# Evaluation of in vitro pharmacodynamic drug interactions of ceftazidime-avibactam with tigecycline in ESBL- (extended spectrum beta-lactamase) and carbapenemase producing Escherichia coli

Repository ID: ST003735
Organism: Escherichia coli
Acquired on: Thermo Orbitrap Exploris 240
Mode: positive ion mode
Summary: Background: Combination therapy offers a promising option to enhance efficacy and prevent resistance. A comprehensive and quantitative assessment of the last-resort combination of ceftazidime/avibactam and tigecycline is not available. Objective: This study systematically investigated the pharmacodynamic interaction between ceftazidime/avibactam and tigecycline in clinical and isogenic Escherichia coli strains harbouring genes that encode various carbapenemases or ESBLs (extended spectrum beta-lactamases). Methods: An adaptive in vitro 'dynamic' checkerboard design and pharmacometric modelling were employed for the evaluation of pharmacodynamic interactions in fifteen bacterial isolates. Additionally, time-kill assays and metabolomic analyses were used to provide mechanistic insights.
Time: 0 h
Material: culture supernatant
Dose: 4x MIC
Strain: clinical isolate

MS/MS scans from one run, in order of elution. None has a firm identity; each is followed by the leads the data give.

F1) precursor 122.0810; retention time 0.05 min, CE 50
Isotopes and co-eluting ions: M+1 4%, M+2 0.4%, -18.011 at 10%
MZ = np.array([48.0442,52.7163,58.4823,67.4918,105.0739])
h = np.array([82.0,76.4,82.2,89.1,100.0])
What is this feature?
Ion formula C4H12NO3+; adduct and structure open. This scan alone may not settle the call. Much of the strong signal is not assigned to this ion.

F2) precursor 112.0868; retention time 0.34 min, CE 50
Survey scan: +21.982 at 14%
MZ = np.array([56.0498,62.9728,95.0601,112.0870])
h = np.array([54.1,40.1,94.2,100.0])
label = ["C3H6N+ loss of C2H4N2","","C5H7N2+ loss of NH3","precursor"]
Annotation?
C5H10N3+; most likely C5H9N3 as [M+H]+. No structure assigned. Confidence 0.84.
Candidates for C5H9N3 [M+H]+, with the chance of each: Betazole, NCCc1ccn[nH]1 14%; something else 86%

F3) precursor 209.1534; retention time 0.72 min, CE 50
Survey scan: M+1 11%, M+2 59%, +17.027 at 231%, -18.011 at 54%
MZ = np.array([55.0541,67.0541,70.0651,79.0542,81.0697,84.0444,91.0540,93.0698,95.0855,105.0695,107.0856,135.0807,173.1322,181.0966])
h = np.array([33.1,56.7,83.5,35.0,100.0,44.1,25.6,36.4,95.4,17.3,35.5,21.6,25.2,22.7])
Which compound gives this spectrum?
Losses from the precursor: 2 H2O to 173.1322. Fragments with one fitting formula: 135.0807 C9H11O+, 107.0856 C8H11+, 105.0695 C8H9+, 95.0855 C7H11+, 93.0698 C7H9+, 91.0540 C7H7+, 81.0697 C6H9+, 79.0542 C6H7+, 67.0541 C5H7+, 55.0541 C4H7+.

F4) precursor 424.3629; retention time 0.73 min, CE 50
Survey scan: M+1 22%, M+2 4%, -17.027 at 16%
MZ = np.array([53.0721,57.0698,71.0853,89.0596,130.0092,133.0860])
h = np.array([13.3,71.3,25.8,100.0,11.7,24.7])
label = ["","C4H9+","C5H11+","","",""]
Best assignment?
Tentatively Laureth-5, CCCCCCCCCCCCOCCOCCOCCOCCOCCO or a related isomer (C22H46O6, [M+NH4]+). Class: Organooxygen compounds. Confidence 0.56.
Candidates for C22H46O6 [M+NH4]+, with the chance of each: Laureth-5, CCCCCCCCCCCCOCCOCCOCCOCCOCCO 56%; CCCCCCCCC(C)CCOCCOCCOCCOCCOCCO 5%; CCCCCCC(C)CCCCOCCOCCOCCOCCOCCO 4%; CCCCCC(C)CCCCCOCCOCCOCCOCCOCCO 4%; something else 31%

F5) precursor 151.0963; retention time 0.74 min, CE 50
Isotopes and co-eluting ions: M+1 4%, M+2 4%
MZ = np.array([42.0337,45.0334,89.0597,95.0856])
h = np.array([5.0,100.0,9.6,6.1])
label = ["","C2H5O+","C4H9O2+ loss of C2H6O2",""]
Annotation?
Tentatively Triethylene glycol, OCCOCCOCCO (C6H14O4, [M+H]+). Class: Organooxygen compounds. Confidence 0.58.
Candidates for C6H14O4 [M+H]+, with the chance of each: Triethylene glycol, OCCOCCOCCO 58%; 1-[1-(1-hydroxyethoxy)ethoxy]ethanol, CC(O)OC(C)OC(C)O 6%; something else 36%

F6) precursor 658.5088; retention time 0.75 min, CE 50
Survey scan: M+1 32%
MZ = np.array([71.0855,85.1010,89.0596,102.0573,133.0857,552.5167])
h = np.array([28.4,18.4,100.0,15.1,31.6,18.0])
label = ["C5H11+","C6H13+","C4H9O2+","","C6H13O3+",""]
Which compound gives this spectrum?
Tentatively C13-Alcohol-10-ethoxylate, CCCCCCCCCCCCCOCCOCCOCCOCCOCCOCCOCCOCCOCCOCCO or a related isomer (C33H68O11, [M+NH4]+). Class: Organooxygen compounds. Confidence 0.51.
Candidates for C33H68O11 [M+NH4]+, with the chance of each: C13-Alcohol-10-ethoxylate, CCCCCCCCCCCCCOCCOCCOCCOCCOCCOCCOCCOCCOCCOCCO 51%; CC(C)CCCCCCCCCCOCCOCCOCCOCCOCCOCCOCCOCCOCCOCCO 5%; something else 44%

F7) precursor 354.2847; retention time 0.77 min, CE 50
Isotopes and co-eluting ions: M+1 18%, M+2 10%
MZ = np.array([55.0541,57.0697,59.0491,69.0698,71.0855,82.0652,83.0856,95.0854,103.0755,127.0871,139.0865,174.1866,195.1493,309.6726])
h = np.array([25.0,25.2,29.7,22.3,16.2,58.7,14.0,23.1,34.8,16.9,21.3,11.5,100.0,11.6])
label = ["C4H7+","C4H9+","C3H7O+","C5H9+","C5H11+","","C6H11+","C7H11+","C5H11O2+","","","","",""]
Annotation?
Tentative composition C17H40NO6+. The call may need more than this one scan. Confidence 0.71.

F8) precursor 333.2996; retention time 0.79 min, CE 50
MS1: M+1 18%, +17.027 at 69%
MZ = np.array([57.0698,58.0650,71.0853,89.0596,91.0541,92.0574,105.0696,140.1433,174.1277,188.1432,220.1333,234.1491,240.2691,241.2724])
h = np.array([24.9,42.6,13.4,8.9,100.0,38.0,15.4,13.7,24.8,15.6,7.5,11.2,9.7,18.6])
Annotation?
C19H41O4+; most likely C19H40O4 as [M+H]+. No structure assigned.

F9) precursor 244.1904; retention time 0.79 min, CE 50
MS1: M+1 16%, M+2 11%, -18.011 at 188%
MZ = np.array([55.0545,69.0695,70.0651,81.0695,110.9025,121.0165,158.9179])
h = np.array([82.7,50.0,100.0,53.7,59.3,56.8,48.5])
label = ["C4H7+","C5H9+","C4H8N+","C6H9+","","",""]
What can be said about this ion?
Tentative composition C13H26NO3+. Confidence 0.85.

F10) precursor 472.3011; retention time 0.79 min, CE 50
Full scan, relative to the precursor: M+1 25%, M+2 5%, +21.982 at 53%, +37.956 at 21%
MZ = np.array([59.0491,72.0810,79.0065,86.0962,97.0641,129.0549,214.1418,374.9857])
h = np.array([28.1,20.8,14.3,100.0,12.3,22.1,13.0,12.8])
label = ["C3H7O+","C4H10N+","","C5H12N+","C6H9O+","C6H9O3+","",""]
Identity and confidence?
C23H42N3O7+; most likely C23H41N3O7 as [M+H]+. No structure assigned. Class: Carboxylic acids and derivatives. Another ion of the same compound would help confirm this. Confidence 0.89.

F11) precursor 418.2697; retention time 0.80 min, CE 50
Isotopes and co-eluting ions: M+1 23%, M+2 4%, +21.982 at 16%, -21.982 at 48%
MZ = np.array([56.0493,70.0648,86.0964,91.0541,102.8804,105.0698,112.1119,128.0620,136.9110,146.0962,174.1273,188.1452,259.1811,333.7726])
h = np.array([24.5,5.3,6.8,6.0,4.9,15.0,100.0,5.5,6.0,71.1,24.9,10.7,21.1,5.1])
label = ["C3H6N+","C4H8N+","C5H12N+","C7H7+","","C8H9+","C7H14N+","","","C10H12N+","C12H16N+","","C16H23N2O+",""]
Which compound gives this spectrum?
Tentative composition C23H36N3O4+. Confidence 0.81.

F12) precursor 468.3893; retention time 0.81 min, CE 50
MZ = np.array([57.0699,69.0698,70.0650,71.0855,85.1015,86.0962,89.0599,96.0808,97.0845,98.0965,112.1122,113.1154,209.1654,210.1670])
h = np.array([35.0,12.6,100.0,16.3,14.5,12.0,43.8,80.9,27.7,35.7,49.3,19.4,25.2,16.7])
label = ["C4H9+","C5H9+","","C5H11+","C6H13+","","","","","","","","",""]
Which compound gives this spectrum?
Ion formula C24H54NO7+; adduct and structure open. Class: Organooxygen compounds. This scan alone may not settle the call. Confidence 0.91. The spectrum may be mixed.

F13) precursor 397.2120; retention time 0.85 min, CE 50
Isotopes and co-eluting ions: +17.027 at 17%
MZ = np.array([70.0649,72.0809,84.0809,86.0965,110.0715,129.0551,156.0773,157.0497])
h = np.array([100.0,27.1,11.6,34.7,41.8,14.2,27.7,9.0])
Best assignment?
Fragments with one fitting formula: 157.0497 C7H9O4+, 110.0715 C5H8N3+, 86.0965 C5H12N+, 84.0809 C5H10N+, 72.0809 C4H10N+, 70.0649 C4H8N+.

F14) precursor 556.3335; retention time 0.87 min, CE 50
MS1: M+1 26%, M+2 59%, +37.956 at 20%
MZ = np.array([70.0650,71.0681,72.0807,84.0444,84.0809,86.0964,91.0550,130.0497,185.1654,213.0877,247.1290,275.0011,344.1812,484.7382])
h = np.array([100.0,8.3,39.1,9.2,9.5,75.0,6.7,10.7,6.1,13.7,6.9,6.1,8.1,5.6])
label = ["C4H8N+","","C4H10N+","C4H6NO+","C5H10N+","C5H12N+","C7H7+","C5H8NO3+","C10H21N2O+","C9H13N2O4+","C10H19N2O5+","","C15H26N3O6+",""]
Identity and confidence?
C26H46N5O8+; most likely C26H45N5O8 as [M+H]+. No structure assigned. This scan alone may not settle the call. Confidence 0.83.

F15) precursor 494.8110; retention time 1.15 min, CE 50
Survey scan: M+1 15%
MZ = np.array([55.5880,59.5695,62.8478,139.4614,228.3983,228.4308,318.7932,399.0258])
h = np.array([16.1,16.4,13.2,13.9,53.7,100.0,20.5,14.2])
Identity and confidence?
Reads as inorganic or metal-containing ion. This scan alone may not settle the call. Confidence 0.78.
